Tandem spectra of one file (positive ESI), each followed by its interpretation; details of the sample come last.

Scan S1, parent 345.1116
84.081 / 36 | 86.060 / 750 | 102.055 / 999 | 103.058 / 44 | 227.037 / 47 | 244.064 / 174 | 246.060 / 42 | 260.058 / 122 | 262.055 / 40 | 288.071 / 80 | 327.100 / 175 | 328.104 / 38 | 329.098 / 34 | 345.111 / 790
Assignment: Likely formula C14H20N2O6S ([M+H]+, ion C14H21N2O6S+). Confidence 0.78. It comes off at 175 s.
Peak assignments: m/z 86.060 C4H8NO+; m/z 102.055 C4H8NO2+; m/z 227.037 C10H11O4S+ (C4H10N2O2 lost); m/z 244.064 C10H14NO4S+ (C4H7NO2 lost); m/z 260.058 C10H14NO5S+ (C4H7NO lost); m/z 327.100 C14H19N2O5S+ (H2O lost); m/z 345.111 precursor

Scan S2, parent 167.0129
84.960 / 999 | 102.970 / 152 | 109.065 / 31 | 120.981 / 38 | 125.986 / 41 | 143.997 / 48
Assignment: Reads as inorganic or metal-containing ion. Confidence 0.80. It comes off at 175 s.

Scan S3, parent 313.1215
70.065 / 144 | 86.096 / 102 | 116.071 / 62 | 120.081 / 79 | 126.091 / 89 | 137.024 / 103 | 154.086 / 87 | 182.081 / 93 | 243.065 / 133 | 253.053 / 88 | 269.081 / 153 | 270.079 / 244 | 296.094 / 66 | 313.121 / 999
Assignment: Losses from the precursor: NH3 to 296.094. Small ions: 154.086 C8H12NO2+, 126.091 C7H12NO+, 120.081 C8H10N+, 116.071 C5H10NO2+, 86.096 C5H12N+, 70.065 C4H8N+. No confident formula. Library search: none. It comes off at 185 s.

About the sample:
Sample origin: Homo sapiens
MS platform: Q Exactive
Preparation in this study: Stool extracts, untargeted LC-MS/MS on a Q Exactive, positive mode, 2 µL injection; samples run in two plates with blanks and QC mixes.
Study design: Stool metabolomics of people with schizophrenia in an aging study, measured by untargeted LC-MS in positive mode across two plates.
Clinical group: schizophrenia
Method: positive mode, Q Exactive
Material: stool
Dataset: Schizophrenia and aging study
